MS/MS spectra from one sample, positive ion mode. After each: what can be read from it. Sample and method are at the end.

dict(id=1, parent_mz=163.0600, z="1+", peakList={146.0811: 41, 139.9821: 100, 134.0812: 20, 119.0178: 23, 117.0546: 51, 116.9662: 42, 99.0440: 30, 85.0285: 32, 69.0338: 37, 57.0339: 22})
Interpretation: The ion is C6H11O5+. Some main peaks are unassigned, so the spectrum may be mixed. tR 2.2 min.

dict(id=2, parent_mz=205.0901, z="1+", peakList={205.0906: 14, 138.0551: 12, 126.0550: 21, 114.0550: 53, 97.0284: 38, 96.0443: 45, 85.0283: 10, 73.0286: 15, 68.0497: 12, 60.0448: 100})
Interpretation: C8H14NO5+; most likely C8H15NO6 as [M+H-H2O]+. No structure assigned. Likely class: Organooxygen compounds. What was isolated is the M+1 isotope of that ion. Confidence 0.79. tR 2.9 min.

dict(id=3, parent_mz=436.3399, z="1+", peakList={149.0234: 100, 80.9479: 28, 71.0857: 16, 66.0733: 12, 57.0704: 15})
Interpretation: Tentative composition C26H46NO4+. Confidence 0.60. tR 2.1 min.
Chance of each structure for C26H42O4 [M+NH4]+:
- Diisononyl phthalate, CC(C)CCCCCCOC(=O)c1ccccc1C(=O)OCCCCCCC(C)C 30%
- something else 70%
Peak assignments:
- m/z 57.0704 C4H9+
- m/z 71.0857 C5H11+
- m/z 149.0234 C8H5O3+

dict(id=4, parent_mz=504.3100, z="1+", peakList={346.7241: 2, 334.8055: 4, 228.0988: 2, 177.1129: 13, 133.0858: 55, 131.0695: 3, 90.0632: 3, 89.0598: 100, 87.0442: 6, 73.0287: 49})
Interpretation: Tentatively undecaethylene glycol, OCCOCCOCCOCCOCCOCCOCCOCCOCCOCCOCCO (C22H46O12, [M+H]+). What was isolated is the M+1 isotope of that ion. Confidence 0.61. tR 8.4 min.

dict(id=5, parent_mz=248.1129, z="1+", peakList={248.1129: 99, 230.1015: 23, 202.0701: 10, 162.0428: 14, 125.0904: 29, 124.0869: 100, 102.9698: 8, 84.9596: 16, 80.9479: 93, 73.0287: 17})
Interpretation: Tentative composition C10H18NO6+. This ion alone may not settle the call. tR 2.5 min.

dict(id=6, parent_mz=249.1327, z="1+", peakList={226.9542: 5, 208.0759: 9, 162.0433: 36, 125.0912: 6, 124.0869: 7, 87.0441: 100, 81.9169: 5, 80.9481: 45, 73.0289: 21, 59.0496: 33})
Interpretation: Tentative composition C11H21O6+. Confidence 0.57. tR 2.8 min.
Peak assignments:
- m/z 59.0496 C3H7O+
- m/z 73.0289 C3H5O2+
- m/z 87.0441 C4H7O2+

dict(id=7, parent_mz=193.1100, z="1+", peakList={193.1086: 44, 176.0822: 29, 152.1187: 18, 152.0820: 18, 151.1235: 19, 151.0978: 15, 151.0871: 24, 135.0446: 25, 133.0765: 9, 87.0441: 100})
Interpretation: Fragments with one fitting formula: 151.0871 C8H11N2O+. tR 7.3 min.

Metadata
Acquired on: Q Exactive
Method: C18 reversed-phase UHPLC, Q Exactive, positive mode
Run type: blank
Project: EMP 500 Metabolomics
MassIVE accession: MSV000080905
